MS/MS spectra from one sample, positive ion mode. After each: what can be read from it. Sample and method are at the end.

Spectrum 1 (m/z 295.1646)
136.0756 100.0 C8H10NO+
119.0489 23.5 C8H7O+
137.0781 17.8
91.0553 11.9 C7H7+
120.0804 9.1 C8H10N+
144.0797 8.1 C10H10N+
110.0714 6.9
143.1200 5.4
191.1179 5.1 C11H15N2O+
107.0484 4.4 C7H7O+
152.0707 4.2 C8H10NO2+
129.1015 4.2 C6H13N2O+
118.0653 3.6
152.0514 3.5
Call: [M+H]+ of C15H22N2O4; probably H-Tyr-Leu-OH, CC(C)CC(NC(=O)C(N)Cc1ccc(O)cc1)C(=O)O or a near isomer. Likely class: Carboxylic acids and derivatives. (p = 0.88). Observed at 133 s.
Chance of each structure for C15H22N2O4 [M+H]+: 37% H-Tyr-Leu-OH, CC(C)CC(NC(=O)C(N)Cc1ccc(O)cc1)C(=O)O; 9% H-Tyr-Ile-OH, CCC(C)C(NC(=O)C(N)Cc1ccc(O)cc1)C(=O)O; 54% other

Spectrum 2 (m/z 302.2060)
157.1343 100.0 C8H17N2O+
175.1184 90.6
300.1559 67.5
142.0872 60.7 C7H12NO2+
143.1178 54.6 C7H15N2O+
187.1068 52.4 C8H15N2O3+
130.0664 45.2 C9H8N+
130.0854 40.9 C6H12NO2+
255.1121 40.7
132.0818 34.2 C9H10N+
128.0687 33.9 C6H10NO2+
274.1901 33.9
185.1649 32.8 C10H21N2O+
158.0944 31.3 C11H12N+
Call: Tentative composition C14H28N3O4+. This scan alone may not settle the call. (p = 0.76). Observed at 153 s.
Chance of each structure for C14H27N3O4 [M+H]+: 14% Val-Ala-Ile, CCC(C)C(NC(=O)C(C)NC(=O)C(N)C(C)C)C(=O)O; 7% Gly-Ile-Ile, CCC(C)C(NC(=O)C(NC(=O)CN)C(C)CC)C(=O)O; 6% Gly-Leu-Ile, CCC(C)C(NC(=O)C(CC(C)C)NC(=O)CN)C(=O)O; 5% Gly-Ile-Leu, CCC(C)C(NC(=O)CN)C(=O)NC(CC(C)C)C(=O)O; 3% Ala-Val-Leu, CC(C)CC(NC(=O)C(NC(=O)C(C)N)C(C)C)C(=O)O; 65% other

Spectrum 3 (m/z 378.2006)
215.1389 100.0 C10H19N2O3+
136.0744 67.5 C8H10NO+
120.0813 32.3 C8H10N+
129.1020 28.3 C6H13N2O+
376.1751 19.4
216.1412 19.1
144.0775 18.7
200.1353 18.7
188.0702 18.6 C11H10NO2+
201.1239 18.3 C9H17N2O3+
156.0770 17.9 C6H10N3O2+
138.0908 16.7 C8H12NO+
195.1118 15.9 C10H15N2O2+
175.1177 14.8
Call: Tentative composition C19H28N3O5+. (p = 0.56). Observed at 160 s.
Chance of each structure for C19H27N3O5 [M+H]+: 40% Tyr-Pro-Val, CC(C)C(NC(=O)C1CCCN1C(=O)C(N)Cc1ccc(O)cc1)C(=O)O; 60% other

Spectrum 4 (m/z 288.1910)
129.1022 100.0 C6H13N2O+
143.1174 92.2 C7H15N2O+
136.0748 21.1 C8H10NO+
192.1154 19.9
130.1021 19.0
286.1445 18.3
120.0790 16.7 C8H10N+
116.0697 14.9 C5H10NO2+
157.0960 12.9 C7H13N2O2+
231.1678 12.9 C11H23N2O3+ (C2H3NO lost)
155.1177 12.8 C8H15N2O+
156.0781 12.8
132.0808 12.7 C9H10N+
127.0880 12.6 C6H11N2O+
Call: Tentative composition C13H26N3O4+. (p = 0.80). Observed at 148 s.
Chance of each structure for C13H25N3O4 [M+H]+: 20% Gly-Ile-Val, CCC(C)C(NC(=O)CN)C(=O)NC(C(=O)O)C(C)C; 7% Val-Gly-Ile, CCC(C)C(NC(=O)CNC(=O)C(N)C(C)C)C(=O)O; 6% Gly-Val-Ile, CCC(C)C(NC(=O)C(NC(=O)CN)C(C)C)C(=O)O; 5% Gly-Leu-Val, CC(C)CC(NC(=O)CN)C(=O)NC(C(=O)O)C(C)C; 4% Ala-Val-Val, CC(N)C(=O)NC(C(=O)NC(C(=O)O)C(C)C)C(C)C; 58% other

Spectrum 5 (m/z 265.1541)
120.0798 100.0 C8H10N+
130.0481 32.2 C5H8NO3+
91.0542 20.1 C7H7+
103.0549 20.0 C8H7+
175.0833 18.2
116.0696 17.6 C5H10NO2+
166.0849 13.6 C9H12NO2+ (C5H9NO lost)
121.0814 13.5
163.0858 11.9 C9H11N2O+
186.0526 11.7
164.0674 11.5
135.0682 11.4
158.0582 10.8
108.0517 10.7
Call: Tentative composition C14H21N2O3+. This scan alone may not settle the call. (p = 0.78). Observed at 127 s.

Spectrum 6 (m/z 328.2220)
215.1393 100.0 C10H19N2O3+
120.0799 75.4 C8H10N+
116.0702 32.5 C5H10NO2+
185.1651 31.2 C10H21N2O+
229.1526 30.2 C11H21N2O3+ (C5H9NO lost)
136.0747 28.2 C8H10NO+
129.1023 18.3 C6H13N2O+
110.0705 18.0 C5H8N3+
194.1145 16.2 C6H16N3O4+
198.0936 14.1
138.0588 12.5
272.1696 12.3
213.1585 11.3 C11H21N2O2+
126.0548 11.2 C6H8NO2+
Call: Tentative composition C16H30N3O4+. This scan alone may not settle the call. (p = 0.63). Observed at 159 s.

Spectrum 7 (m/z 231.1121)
158.0962 100.0 C11H12N+ (C2H3NO2 lost)
168.0814 70.2 C12H10N+ (CH5NO2 lost)
143.0729 56.2
156.0795 27.1 C11H10N+ (C2H5NO2 lost)
130.0655 26.0 C9H8N+ indolylmethyl (quinolinium)
146.0590 25.2 C9H8NO+ (C4H7NO lost)
159.0980 23.6
144.0785 23.2
154.0644 22.3 C11H8N+ (C2H7NO2 lost)
167.0709 15.9
103.0527 15.4 C8H7+
118.0632 15.1 C8H8N+
110.0614 12.1 C6H8NO+
129.0679 11.1 C10H9+
Call: [M+H]+ of C13H14N2O2, probably Tetrahydroharman-3-carboxylic acid, CC1NC(C(=O)O)Cc2c1[nH]c1ccccc21. Likely class: Harmala alkaloids. (p = 0.71). Observed at 129 s.
Chance of each structure for C13H14N2O2 [M+H]+: 71% Tetrahydroharman-3-carboxylic acid, CC1NC(C(=O)O)Cc2c1[nH]c1ccccc21; 4% CC1c2c([nH]c3ccccc23)CNC1C(=O)O; 25% other

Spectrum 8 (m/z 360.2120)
215.1380 100.0 C10H19N2O3+
197.1277 47.9 C10H17N2O2+
170.1185 22.0 C9H16NO2+
129.0652 19.2 C5H9N2O2+
102.0551 19.1 C4H8NO2+
152.1065 13.2 C9H14NO+
188.0671 13.0 C6H10N3O4+
129.1030 12.7 C6H13N2O+
201.1222 12.6 C9H17N2O3+
136.0768 12.3 C8H10NO+
169.0960 11.6 C8H13N2O2+
183.1132 11.4 C9H15N2O2+
141.0654 10.8 C6H9N2O2+
141.1006 9.7 C7H13N2O+
Call: Tentative composition C16H30N3O6+. This scan alone may not settle the call. (p = 0.74). Observed at 154 s.

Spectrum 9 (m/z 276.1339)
146.0587 100.0 C9H8NO+
188.0701 90.7 C11H10NO2+ (C3H8N2O lost)
159.0906 56.0 C10H11N2+
189.0770 39.3
170.0596 38.0 C11H8NO+
120.0798 36.7 C8H10N+
144.0789 29.4 C10H10N+
142.0635 22.5 C10H8N+
147.0629 22.0
209.0127 21.9
100.0749 20.6 C5H10NO+
169.0772 20.5 C11H9N2+
156.1369 20.2
107.0468 19.3
Call: Tentative composition C14H18N3O3+. (p = 0.59). Observed at 121 s.
Chance of each structure for C14H17N3O3 [M+H]+: 40% Alanyl-tryptophan, CC(N)C(=O)NC(Cc1c[nH]c2ccccc12)C(=O)O; 60% other

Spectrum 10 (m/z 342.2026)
245.1863 100.0 C12H25N2O3+ (C4H3NO2 lost)
141.1020 78.6 C7H13N2O+
186.1214 68.7 C8H16N3O2+
110.0696 43.2 C5H8N3+
201.1232 38.2 C9H17N2O3+
200.1397 30.7 C9H18N3O2+
132.1022 30.2 C6H14NO2+
166.0848 29.6 C9H12NO2+
127.0859 25.0 C6H11N2O+
116.0694 23.7 C5H10NO2+
155.1164 23.2 C8H15N2O+
141.0675 19.3 C11H9+
156.0742 18.8
152.0668 18.6 C3H10N3O4+
Call: Tentative composition C16H28N3O5+. This ion alone may not settle the call. (p = 0.61). Observed at 140 s.

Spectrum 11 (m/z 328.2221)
120.0807 100.0 C8H10N+
116.0700 84.8 C5H10NO2+
185.1640 52.1 C10H21N2O+
272.1707 45.1
136.0765 41.9 C8H10NO+
175.1180 38.8
110.0709 36.4 C5H8N3+
129.1014 24.2 C6H13N2O+
103.0530 20.8 C8H7+
194.1150 20.3
114.0903 19.3 C6H12NO+
93.0722 17.0
213.1226 16.9 C10H17N2O3+
165.0543 16.4 C9H9O3+
Call: Ion C16H30N3O4+, likely [M+H]+ of C16H29N3O4; structure open. This scan alone may not settle the call. (p = 0.80). Observed at 153 s.
Chance of each structure for C16H29N3O4 [M+H]+: 8% Val-Leu-Pro, CC(C)CC(NC(=O)C(N)C(C)C)C(=O)N1CCCC1C(=O)O; 7% Val-Ile-Pro, CCC(C)C(NC(=O)C(N)C(C)C)C(=O)N1CCCC1C(=O)O; 4% Ile-Val-Pro, CCC(C)C(N)C(=O)NC(C(=O)N1CCCC1C(=O)O)C(C)C; 81% other

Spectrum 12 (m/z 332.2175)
173.1280 100.0 C8H17N2O2+
187.1434 63.4 C9H19N2O2+
128.1062 28.6 C7H14NO+
120.0806 24.9 C8H10N+
101.0709 18.5 C4H9N2O+
129.1027 16.0 C6H13N2O+
110.0979 14.8 C7H12N+
116.0696 12.9 C5H10NO2+
188.0701 12.0
143.1174 10.9 C7H15N2O+
142.1223 9.2 C8H16NO+
215.1372 8.9 C10H19N2O3+
169.1330 8.4 C9H17N2O+
174.1318 8.4
Call: Ion C15H30N3O5+, likely [M+H]+ of C15H29N3O5; structure open. This scan alone may not settle the call. (p = 0.86). Observed at 145 s.

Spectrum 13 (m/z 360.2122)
197.1269 100.0 C10H17N2O2+
215.1383 80.3 C10H19N2O3+
183.1121 58.8 C9H15N2O2+
200.1371 48.7 C9H18N3O2+
116.0682 45.8
182.1294 41.2
170.1155 33.6 C9H16NO2+
129.0664 30.8 C5H9N2O2+
155.1162 27.1 C8H15N2O+
138.0904 26.4 C8H12NO+
269.1238 22.5
219.1494 21.9 C13H19N2O+
107.0486 20.6 C7H7O+
102.0555 20.1 C4H8NO2+
Call: Tentative composition C16H30N3O6+. This scan alone may not settle the call. (p = 0.71). Observed at 121 s.

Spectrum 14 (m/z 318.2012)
159.1116 100.0 C7H15N2O2+
173.1271 52.1 C8H17N2O2+
128.1064 18.9 C7H14NO+
277.1281 18.2
114.0909 15.7 C6H12NO+
120.0806 12.3 C8H10N+
152.1063 9.1 C9H14NO+
143.1165 8.5 C7H15N2O+
160.1166 8.5
316.1520 8.3
202.1002 8.1
174.1308 8.0
110.0688 7.5
231.1658 7.3
Call: Tentative composition C14H28N3O5+. (p = 0.69). Observed at 145 s.

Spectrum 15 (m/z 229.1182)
158.0951 100.0
143.0717 60.4
130.0645 34.4 C9H8N+ (CH9NO4 lost)
168.0793 31.1
157.0892 22.2
120.0817 21.5 C8H10N+
156.0793 17.6
144.0801 17.5
117.0541 14.1 C5H9O3+
154.0643 14.0
118.0644 13.9 C8H8N+
134.0967 11.2 C9H12N+ (CH5NO4 lost)
172.1000 11.0
140.0680 11.0
Call: Tentative composition C10H17N2O4+. The call may need more than this one scan. (p = 0.59). Observed at 162 s.
Chance of each structure for C10H16N2O4 [M+H]+: 10% CC(=O)N(O)CCCCN1C(=O)CCC1=O (in silico); 90% other

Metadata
The study covers: Homo sapiens, Rattus norvegicus
Instrument: maXis
Preparation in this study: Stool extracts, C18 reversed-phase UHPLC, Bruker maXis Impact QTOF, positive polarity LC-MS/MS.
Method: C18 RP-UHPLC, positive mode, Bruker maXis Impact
Material: stool
Project: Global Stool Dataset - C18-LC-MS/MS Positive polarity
Tags: Stool
